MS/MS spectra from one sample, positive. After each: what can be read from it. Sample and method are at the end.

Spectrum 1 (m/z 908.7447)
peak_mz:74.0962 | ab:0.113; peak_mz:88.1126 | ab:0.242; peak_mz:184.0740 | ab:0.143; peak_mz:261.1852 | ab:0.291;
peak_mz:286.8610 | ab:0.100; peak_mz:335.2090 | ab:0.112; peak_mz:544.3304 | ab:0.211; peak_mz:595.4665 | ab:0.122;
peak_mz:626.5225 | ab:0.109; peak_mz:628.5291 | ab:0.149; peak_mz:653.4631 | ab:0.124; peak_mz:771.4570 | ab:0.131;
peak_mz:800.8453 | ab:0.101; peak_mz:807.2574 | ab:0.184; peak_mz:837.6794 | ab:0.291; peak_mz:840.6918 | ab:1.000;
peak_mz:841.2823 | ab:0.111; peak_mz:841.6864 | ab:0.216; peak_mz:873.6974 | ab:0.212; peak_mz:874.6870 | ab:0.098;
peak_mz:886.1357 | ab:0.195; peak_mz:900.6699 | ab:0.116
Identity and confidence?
Low-mass fragments fit 88.1126 C5H14N+, 74.0962 C4H12N+.

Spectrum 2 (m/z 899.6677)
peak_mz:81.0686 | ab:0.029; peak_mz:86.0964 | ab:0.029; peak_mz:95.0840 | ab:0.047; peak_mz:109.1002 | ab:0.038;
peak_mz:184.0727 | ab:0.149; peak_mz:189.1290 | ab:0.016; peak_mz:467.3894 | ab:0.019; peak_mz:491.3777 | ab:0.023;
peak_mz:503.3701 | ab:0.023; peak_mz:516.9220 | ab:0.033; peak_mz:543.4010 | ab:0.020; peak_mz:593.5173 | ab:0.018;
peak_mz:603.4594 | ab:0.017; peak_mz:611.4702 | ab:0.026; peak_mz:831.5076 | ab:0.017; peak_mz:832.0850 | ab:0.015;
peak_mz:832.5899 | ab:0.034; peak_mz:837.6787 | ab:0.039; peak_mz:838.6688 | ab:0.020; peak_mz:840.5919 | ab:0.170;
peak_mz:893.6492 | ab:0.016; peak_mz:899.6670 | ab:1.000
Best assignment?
Losses from the precursor: C3H9N to 840.5919. Low-mass fragments fit 86.0964 C5H12N+.

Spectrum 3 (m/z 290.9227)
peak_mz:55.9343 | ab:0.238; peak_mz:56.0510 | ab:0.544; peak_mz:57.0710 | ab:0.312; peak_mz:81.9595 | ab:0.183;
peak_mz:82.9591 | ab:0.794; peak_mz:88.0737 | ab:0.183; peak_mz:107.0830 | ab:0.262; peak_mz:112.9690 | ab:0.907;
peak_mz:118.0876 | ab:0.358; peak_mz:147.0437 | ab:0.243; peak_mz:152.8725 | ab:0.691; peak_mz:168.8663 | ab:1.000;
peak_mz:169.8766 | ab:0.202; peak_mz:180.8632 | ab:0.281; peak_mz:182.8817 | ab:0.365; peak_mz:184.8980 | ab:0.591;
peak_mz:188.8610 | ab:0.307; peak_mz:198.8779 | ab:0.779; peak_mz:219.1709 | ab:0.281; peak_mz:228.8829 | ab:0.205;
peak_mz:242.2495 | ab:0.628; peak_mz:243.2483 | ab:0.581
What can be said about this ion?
Low-mass fragments fit 57.0710 C4H9+.

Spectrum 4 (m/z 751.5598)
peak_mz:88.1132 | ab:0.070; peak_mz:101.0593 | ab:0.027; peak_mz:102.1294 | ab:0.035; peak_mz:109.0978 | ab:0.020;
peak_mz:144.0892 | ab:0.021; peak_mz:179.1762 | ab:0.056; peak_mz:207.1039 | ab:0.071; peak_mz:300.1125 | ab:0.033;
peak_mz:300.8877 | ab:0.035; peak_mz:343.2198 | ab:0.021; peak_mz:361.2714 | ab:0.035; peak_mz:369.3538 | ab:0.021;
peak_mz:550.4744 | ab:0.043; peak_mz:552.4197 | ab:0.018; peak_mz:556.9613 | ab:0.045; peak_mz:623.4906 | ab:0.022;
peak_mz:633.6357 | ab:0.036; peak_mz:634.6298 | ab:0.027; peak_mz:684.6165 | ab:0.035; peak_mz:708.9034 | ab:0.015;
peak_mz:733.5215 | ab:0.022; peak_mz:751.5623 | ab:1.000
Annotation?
A weak lead: PS O-33:1, C39H76NO9P, [M+NH4]+.

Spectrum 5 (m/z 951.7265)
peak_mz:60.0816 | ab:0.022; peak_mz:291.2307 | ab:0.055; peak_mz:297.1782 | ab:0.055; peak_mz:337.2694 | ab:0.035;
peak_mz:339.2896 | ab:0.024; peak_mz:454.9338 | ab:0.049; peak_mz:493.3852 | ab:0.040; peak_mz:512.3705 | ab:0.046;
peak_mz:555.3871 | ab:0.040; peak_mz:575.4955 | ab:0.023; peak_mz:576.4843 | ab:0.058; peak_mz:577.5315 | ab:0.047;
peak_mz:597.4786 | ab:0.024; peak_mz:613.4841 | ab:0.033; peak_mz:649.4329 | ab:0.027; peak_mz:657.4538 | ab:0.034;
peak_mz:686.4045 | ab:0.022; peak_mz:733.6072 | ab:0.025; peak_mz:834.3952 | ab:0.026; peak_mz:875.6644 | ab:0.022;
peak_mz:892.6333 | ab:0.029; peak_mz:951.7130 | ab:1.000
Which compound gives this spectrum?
Low-mass fragments fit 60.0816 C3H10N+.

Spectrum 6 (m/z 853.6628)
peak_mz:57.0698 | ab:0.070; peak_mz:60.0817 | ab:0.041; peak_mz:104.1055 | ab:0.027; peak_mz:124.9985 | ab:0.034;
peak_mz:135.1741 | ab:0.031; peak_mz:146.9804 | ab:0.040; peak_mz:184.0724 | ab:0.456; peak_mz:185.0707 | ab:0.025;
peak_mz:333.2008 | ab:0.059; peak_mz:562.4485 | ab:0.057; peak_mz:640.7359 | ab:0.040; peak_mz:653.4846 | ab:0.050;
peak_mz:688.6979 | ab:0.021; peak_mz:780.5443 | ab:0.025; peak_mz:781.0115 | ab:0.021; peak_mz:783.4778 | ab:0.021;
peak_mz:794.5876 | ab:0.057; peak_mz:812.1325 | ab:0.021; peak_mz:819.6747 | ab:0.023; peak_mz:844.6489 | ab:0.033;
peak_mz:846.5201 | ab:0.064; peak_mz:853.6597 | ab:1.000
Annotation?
Losses from the precursor: C3H9N to 794.5876. Low-mass fragments fit 60.0817 C3H10N+, 57.0698 C4H9+.

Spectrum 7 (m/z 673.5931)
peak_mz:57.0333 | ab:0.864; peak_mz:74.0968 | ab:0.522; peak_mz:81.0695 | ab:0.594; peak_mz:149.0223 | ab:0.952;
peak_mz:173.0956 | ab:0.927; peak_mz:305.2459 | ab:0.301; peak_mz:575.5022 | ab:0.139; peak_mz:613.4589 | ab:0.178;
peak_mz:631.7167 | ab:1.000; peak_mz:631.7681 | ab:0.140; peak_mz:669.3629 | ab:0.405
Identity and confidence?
Low-mass fragments fit 81.0695 C6H9+, 74.0968 C4H12N+, 57.0333 C3H5O+.

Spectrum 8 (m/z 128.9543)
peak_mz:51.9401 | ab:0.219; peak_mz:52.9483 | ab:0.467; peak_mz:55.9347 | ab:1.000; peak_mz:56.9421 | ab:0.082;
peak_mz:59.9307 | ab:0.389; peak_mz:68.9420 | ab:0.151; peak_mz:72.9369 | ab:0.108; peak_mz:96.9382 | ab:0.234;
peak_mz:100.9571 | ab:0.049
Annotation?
Likely inorganic or metal-containing ion. (p = 0.80).

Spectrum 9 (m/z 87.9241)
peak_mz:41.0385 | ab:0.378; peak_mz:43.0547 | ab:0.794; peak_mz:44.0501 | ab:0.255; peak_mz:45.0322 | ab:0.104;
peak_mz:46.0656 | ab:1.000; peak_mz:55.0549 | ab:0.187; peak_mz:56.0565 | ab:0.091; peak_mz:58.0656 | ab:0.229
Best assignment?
Unassigned.

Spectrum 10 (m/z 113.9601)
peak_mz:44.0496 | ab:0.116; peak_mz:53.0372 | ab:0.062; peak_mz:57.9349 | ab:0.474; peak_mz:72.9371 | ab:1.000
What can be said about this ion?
Likely inorganic or metal-containing ion. (p = 0.80).

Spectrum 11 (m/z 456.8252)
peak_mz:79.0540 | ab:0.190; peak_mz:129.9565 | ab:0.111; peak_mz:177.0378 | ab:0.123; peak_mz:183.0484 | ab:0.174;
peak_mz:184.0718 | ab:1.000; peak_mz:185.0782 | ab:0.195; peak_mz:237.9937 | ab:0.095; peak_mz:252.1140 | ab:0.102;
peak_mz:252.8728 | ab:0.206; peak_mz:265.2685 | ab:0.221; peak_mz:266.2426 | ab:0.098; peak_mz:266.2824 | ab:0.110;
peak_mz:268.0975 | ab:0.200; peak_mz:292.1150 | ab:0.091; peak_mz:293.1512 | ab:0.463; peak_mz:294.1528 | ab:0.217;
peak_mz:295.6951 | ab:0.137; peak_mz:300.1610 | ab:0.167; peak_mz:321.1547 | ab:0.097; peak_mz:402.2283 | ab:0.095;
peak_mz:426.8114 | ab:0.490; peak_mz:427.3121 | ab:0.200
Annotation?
Low-mass fragments fit 79.0540 C6H7+.

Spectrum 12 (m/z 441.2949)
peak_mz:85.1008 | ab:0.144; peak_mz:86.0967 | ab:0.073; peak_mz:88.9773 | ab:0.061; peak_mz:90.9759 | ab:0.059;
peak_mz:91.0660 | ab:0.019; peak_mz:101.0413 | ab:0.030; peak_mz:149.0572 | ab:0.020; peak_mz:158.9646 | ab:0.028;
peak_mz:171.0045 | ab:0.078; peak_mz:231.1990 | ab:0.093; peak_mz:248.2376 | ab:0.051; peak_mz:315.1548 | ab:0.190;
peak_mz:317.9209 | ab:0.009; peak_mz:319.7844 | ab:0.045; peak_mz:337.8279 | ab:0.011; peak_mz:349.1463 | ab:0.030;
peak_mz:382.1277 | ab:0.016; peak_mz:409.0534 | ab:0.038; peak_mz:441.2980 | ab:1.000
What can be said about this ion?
Low-mass fragments fit 86.0967 C5H12N+, 85.1008 C6H13+.

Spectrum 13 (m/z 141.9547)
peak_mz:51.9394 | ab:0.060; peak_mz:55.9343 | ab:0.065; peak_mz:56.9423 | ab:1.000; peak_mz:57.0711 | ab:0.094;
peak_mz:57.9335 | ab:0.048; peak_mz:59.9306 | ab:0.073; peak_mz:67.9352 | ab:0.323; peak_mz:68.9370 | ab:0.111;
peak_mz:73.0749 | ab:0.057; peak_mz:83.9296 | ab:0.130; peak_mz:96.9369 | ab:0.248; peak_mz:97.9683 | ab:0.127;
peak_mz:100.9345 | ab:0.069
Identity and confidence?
Likely inorganic or metal-containing ion. (p = 0.80).

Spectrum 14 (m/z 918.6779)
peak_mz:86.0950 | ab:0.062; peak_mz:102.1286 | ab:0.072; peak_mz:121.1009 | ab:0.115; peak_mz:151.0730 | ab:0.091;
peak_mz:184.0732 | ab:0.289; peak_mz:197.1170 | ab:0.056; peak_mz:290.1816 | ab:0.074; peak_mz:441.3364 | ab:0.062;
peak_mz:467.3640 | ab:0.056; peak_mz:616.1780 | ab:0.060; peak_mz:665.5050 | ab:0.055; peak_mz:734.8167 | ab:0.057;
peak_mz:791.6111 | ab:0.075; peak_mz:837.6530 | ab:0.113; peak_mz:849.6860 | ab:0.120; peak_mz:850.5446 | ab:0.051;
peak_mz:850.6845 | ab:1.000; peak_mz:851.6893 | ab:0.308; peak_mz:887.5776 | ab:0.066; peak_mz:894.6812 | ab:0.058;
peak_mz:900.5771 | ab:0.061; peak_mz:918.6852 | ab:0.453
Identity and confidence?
Low-mass fragments fit 121.1009 C9H13+, 102.1286 C6H16N+.

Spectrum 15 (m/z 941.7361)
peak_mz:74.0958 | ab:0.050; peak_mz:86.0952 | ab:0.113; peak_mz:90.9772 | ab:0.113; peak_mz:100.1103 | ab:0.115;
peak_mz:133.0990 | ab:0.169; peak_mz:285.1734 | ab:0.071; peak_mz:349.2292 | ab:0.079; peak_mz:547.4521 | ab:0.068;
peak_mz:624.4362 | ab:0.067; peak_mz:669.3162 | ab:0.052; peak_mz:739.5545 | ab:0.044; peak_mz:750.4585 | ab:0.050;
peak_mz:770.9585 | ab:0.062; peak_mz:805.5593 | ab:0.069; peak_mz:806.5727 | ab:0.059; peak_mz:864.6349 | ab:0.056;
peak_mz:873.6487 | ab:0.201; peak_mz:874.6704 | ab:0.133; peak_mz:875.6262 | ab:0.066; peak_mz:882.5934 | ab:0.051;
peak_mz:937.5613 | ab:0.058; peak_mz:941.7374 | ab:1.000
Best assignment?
Low-mass fragments fit 86.0952 C5H12N+, 74.0958 C4H12N+.

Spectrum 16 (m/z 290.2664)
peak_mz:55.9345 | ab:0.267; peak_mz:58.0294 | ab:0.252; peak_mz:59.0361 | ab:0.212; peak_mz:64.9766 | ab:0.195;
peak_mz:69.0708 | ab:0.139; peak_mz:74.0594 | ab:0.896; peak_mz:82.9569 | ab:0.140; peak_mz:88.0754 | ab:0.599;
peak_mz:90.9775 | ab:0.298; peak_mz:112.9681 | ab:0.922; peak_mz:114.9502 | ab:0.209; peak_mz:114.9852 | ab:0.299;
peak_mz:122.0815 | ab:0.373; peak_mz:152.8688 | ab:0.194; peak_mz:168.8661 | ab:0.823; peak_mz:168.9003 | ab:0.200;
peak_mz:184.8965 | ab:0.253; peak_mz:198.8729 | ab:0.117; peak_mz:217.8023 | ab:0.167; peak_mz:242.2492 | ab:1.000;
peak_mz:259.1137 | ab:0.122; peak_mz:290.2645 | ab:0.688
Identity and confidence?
Low-mass fragments fit 88.0754 C4H10NO+, 74.0594 C3H8NO+, 69.0708 C5H9+, 58.0294 C2H4NO+.

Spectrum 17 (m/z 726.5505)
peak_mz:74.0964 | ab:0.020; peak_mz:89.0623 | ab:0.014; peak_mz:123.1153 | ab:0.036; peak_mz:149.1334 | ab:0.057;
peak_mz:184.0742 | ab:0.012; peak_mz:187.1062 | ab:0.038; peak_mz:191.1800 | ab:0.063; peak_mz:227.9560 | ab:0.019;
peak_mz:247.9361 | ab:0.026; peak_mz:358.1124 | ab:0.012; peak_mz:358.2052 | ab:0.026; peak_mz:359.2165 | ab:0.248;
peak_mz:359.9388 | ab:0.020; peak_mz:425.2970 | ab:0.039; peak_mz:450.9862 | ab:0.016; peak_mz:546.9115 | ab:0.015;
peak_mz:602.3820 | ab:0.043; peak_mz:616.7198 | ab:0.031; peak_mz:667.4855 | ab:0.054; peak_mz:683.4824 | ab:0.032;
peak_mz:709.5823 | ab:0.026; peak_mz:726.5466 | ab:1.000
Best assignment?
Low-mass fragments fit 149.1334 C11H17+, 74.0964 C4H12N+.

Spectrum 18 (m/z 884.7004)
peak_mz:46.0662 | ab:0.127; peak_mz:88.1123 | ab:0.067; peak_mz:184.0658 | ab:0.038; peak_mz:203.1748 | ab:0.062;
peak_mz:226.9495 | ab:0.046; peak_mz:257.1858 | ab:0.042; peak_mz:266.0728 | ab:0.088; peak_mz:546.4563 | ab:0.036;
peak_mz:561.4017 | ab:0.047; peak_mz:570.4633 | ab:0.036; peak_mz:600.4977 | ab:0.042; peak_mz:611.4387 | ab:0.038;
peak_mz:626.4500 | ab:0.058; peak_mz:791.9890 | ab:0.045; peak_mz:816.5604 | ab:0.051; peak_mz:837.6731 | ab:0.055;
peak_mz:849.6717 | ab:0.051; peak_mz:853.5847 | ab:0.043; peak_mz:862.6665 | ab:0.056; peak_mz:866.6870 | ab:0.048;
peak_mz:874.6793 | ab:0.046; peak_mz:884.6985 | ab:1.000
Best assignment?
Losses from the precursor: H2O to 866.6870. Low-mass fragments fit 88.1123 C5H14N+, 46.0662 C2H8N+.

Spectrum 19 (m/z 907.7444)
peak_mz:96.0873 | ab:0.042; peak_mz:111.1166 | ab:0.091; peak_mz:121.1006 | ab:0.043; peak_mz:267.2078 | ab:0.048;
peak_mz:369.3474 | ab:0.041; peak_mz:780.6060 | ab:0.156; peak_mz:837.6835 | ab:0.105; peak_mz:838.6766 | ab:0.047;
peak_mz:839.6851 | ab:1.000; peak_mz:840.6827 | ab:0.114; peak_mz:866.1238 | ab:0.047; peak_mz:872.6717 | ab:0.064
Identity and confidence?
Losses from the precursor: C5H8 to 839.6851. Low-mass fragments fit 111.1166 C8H15+.

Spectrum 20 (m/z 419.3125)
peak_mz:43.0553 | ab:0.830 | annotation:C3H7+; peak_mz:56.9994 | ab:0.154; peak_mz:57.0707 | ab:0.533 | annotation:C4H9+; peak_mz:69.0689 | ab:0.085 | annotation:C5H9+;
peak_mz:71.0861 | ab:1.000 | annotation:C5H11+; peak_mz:72.0909 | ab:0.144; peak_mz:85.0277 | ab:0.062 | annotation:C4H5O2+; peak_mz:85.1012 | ab:0.570 | annotation:C6H13+;
peak_mz:86.0955 | ab:0.051; peak_mz:87.0722 | ab:0.105; peak_mz:108.0456 | ab:0.104; peak_mz:136.9915 | ab:0.086;
peak_mz:149.0215 | ab:0.478; peak_mz:166.0107 | ab:0.120; peak_mz:198.0358 | ab:0.043; peak_mz:239.0729 | ab:0.071;
peak_mz:283.7961 | ab:0.077; peak_mz:295.8354 | ab:0.040; peak_mz:310.8701 | ab:0.046; peak_mz:368.7908 | ab:0.085;
peak_mz:369.7925 | ab:0.044
Which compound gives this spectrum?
Tentative composition C26H43O4+. This spectrum alone may not be enough to confirm it. (p = 0.57).

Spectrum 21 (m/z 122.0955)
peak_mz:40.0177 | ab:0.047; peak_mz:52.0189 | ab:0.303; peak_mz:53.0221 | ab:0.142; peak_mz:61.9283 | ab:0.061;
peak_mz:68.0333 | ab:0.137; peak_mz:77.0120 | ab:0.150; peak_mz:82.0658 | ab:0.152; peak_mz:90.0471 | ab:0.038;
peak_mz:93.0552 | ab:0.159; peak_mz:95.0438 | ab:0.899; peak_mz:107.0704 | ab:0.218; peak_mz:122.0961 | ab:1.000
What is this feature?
Tentative composition C8H12N+. This scan alone may not settle the call.

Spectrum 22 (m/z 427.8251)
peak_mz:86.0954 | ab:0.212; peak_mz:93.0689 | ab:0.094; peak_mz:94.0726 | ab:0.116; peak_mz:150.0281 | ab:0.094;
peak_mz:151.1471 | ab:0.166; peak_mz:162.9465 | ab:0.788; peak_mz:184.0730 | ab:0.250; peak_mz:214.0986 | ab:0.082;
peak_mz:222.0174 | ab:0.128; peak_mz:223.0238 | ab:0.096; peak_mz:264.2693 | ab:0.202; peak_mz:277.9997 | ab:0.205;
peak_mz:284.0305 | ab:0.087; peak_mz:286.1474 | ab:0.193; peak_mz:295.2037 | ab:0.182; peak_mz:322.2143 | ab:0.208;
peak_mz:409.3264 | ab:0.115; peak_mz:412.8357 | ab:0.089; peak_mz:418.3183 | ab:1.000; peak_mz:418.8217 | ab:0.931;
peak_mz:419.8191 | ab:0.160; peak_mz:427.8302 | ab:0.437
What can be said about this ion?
Low-mass fragments fit 86.0954 C5H12N+.

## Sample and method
Organism or sample type: Homo sapiens
Mass spectrometer: 6545 Q-TOF LC/MS
Title: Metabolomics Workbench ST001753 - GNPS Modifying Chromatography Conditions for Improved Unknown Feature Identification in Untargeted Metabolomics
Keywords: GNPS
Repository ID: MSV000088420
